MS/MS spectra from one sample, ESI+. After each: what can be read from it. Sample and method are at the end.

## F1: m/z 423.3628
25-100% | 327.2688 [C23H35O+ (C7H12 lost)] / 423.3624 [precursor]
0-25% | 109.1026 / 121.1021 / 203.1785 [C15H23+] / 205.1945 [C15H25+] / 217.1961 / 219.1733 [C15H23O+] / 328.2726 / 339.2686 [C24H35O+ (C6H12 lost)]
Identity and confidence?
Ion C30H47O+, likely [M+H]+ of C30H46O; structure open. Confidence 0.82. Eluted at 489 s.

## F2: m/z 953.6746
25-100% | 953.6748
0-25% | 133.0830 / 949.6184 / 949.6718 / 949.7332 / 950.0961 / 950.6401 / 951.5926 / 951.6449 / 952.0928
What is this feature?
Tentative composition C48H98NaO16+. Another ion of the same compound would help confirm this. Eluted at 487 s.

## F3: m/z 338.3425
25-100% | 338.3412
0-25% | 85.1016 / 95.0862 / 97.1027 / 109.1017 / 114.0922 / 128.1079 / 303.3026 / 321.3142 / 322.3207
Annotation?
Ion formula C22H44NO+; adduct and structure open. This scan alone may not settle the call. Eluted at 492 s.

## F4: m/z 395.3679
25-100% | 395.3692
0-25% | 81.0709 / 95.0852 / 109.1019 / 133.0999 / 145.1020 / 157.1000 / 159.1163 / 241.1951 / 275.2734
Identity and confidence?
By mass alone: 159.1163 C12H15+, 95.0852 C7H11+. No formula scored well. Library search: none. Eluted at 490 s.

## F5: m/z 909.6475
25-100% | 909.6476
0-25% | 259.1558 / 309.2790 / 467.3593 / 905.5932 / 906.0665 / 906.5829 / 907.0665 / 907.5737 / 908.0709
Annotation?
Tentative composition C46H94NaO15+. Another ion of the same compound would help confirm this. Eluted at 489 s.

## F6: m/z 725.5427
25-100% | 311.2947 [C20H39O2+]
0-25% | 89.0584 / 133.0863 / 177.1106 / 312.2988 / 313.3010 / 722.4800 / 723.4620 / 723.9717 / 725.5392 [precursor]
Annotation?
Tentative composition C38H77O12+. Another ion of the same compound would help confirm this. Confidence 0.73. Eluted at 472 s.

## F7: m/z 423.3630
25-100% | 327.2681 [C23H35O+ (C7H12 lost)] / 423.3625 [precursor]
0-25% | 121.1021 / 133.0992 / 137.1340 / 203.1801 [C15H23+] / 217.1929 / 219.1749 [C15H23O+] / 328.2725 / 339.2688 [C24H35O+ (C6H12 lost)]
Which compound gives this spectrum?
Ion C30H47O+, likely [M+H]+ of C30H46O; structure open. Confidence 0.81. Eluted at 490 s.

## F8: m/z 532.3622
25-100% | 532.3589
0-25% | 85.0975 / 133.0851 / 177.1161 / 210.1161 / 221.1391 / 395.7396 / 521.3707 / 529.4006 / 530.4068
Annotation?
No formula scored well. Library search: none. Eluted at 486 s.

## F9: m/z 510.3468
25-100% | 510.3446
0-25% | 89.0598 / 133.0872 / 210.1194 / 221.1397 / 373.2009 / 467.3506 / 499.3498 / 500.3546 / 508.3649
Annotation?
Tentative composition C25H54NO5P2+. This scan alone may not settle the call. Eluted at 484 s.

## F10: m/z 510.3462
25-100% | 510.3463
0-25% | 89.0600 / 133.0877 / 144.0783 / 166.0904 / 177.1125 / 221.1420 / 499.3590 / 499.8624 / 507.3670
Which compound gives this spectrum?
Tentative composition C25H54NO5P2+. This scan alone may not settle the call. Eluted at 485 s.

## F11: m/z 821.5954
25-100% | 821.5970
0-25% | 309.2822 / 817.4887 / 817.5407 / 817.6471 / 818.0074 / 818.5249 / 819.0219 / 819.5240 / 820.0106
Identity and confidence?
Tentative composition C42H86NaO13+. Another ion of the same compound would help confirm this. Eluted at 490 s.

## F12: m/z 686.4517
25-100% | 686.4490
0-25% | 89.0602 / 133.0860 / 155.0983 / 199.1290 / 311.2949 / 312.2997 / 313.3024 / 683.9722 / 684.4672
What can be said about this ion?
By mass alone: 89.0602 C4H9O2+. Often a marker: 89.0602 (polyethylene glycol unit); isomers are possible. No formula scored well. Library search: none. Eluted at 477 s.

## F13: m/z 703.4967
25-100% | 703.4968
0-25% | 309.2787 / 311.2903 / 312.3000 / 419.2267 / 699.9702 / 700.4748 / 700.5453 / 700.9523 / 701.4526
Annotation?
Tentative composition C36H72NaO11+. This scan alone may not settle the call. Eluted at 471 s.

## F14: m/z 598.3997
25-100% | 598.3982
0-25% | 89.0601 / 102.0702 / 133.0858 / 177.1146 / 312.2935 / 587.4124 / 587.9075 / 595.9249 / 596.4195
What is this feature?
By mass alone: 89.0601 C4H9O2+. Often a marker: 89.0601 (polyethylene glycol unit); isomers are possible. No formula scored well. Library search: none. Eluted at 480 s.

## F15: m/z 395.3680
25-100% | 395.3685 [precursor]
0-25% | 81.0703 [C6H9+] / 95.0870 / 109.1001 [C8H13+] / 133.1002 / 145.1019 [C11H13+] / 147.1160 [C11H15+] / 159.1161 [C12H15+] / 173.1330 [C13H17+] / 241.1971
Which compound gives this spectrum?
Tentative composition C29H47+. Class: Steroids and steroid derivatives. Confidence 0.88. Eluted at 491 s.
Ranked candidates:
- 19% Ikshusterol, CCC(CCC(C)C1CCC2C3C(O)C=C4CC(O)CCC4(C)C3CCC12C)C(C)C as [M+H-2H2O]+
- 4% Stigmast-4-ene-3,6-diol, CCC(CCC(C)C1CCC2C3CC(O)C4=CC(O)CCC4(C)C3CCC12C)C(C)C as [M+H-2H2O]+
- 4% CCC(CCC(C)C1CCC2C3C=CC4=CC=CCC4(C)C3CCC12C)C(C)C as [M+H]+
- 73% other

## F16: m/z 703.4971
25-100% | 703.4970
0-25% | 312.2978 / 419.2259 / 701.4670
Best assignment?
Ion C36H72NaO11+, likely [M+Na]+ of C36H72O11; structure open. Eluted at 474 s.

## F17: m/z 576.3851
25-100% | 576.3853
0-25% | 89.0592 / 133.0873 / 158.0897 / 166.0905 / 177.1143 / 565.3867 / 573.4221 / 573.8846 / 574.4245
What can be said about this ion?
By mass alone: 89.0592 C4H9O2+. Often a marker: 89.0592 (polyethylene glycol unit); isomers are possible. No formula scored well. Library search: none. Eluted at 482 s.

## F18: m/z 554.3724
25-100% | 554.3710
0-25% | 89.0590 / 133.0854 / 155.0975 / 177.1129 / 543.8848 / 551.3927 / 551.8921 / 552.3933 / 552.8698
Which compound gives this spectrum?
By mass alone: 89.0590 C4H9O2+. Often a marker: 89.0590 (polyethylene glycol unit); isomers are possible. No formula scored well. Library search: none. Eluted at 482 s.

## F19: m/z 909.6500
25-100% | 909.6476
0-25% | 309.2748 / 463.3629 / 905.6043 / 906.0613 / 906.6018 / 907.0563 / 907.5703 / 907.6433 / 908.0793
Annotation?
Tentative composition C46H94NaO15+. Another ion of the same compound would help confirm this. Eluted at 490 s.

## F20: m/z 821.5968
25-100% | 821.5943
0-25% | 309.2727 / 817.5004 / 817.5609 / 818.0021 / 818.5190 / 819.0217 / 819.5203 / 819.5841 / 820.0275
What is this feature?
Tentative composition C42H86NaO13+. Another ion of the same compound would help confirm this. Eluted at 491 s.

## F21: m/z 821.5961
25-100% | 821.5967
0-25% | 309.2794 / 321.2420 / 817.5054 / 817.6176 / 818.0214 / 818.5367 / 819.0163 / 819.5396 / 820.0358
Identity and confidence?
Tentative composition C42H86NaO13+. Another ion of the same compound would help confirm this. Eluted at 489 s.

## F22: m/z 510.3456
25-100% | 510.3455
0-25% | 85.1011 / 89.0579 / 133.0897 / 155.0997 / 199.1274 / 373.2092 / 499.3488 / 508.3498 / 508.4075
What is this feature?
Tentative composition C25H54NO5P2+. This scan alone may not settle the call. Eluted at 486 s.

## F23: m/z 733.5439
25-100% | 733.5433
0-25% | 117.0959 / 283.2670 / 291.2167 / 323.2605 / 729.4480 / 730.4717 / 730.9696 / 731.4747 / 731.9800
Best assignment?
Tentative composition C38H78NaO11+. Another ion of the same compound would help confirm this. Eluted at 492 s.

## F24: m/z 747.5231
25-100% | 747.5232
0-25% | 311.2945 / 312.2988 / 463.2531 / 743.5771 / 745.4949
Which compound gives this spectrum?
Tentative composition C38H76NaO12+. Eluted at 472 s.

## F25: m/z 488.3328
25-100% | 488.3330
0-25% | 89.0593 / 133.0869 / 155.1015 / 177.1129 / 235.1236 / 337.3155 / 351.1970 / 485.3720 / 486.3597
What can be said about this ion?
By mass alone: 89.0593 C4H9O2+. Often a marker: 89.0593 (polyethylene glycol unit); isomers are possible. No formula scored well. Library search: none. Eluted at 485 s.

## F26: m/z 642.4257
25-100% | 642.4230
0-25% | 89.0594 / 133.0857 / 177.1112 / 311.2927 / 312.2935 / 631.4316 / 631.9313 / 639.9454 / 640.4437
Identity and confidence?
By mass alone: 89.0594 C4H9O2+. Often a marker: 89.0594 (polyethylene glycol unit); isomers are possible. No formula scored well. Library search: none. Eluted at 478 s.

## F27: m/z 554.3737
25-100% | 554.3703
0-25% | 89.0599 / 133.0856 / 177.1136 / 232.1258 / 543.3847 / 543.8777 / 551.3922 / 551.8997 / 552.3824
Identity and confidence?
By mass alone: 89.0599 C4H9O2+. Often a marker: 89.0599 (polyethylene glycol unit); isomers are possible. No formula scored well. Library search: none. Eluted at 484 s.

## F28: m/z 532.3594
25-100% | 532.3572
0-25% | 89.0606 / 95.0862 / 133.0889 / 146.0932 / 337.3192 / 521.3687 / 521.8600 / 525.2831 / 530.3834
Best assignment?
No formula scored well. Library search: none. Eluted at 484 s.

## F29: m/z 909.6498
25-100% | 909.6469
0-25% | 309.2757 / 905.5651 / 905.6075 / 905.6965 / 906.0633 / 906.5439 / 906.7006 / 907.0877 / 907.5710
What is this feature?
Tentative composition C46H94NaO15+. Another ion of the same compound would help confirm this. Eluted at 487 s.

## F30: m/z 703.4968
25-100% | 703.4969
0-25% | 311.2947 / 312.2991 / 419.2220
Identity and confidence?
Tentative composition C36H72NaO11+. This scan alone may not settle the call. Eluted at 473 s.
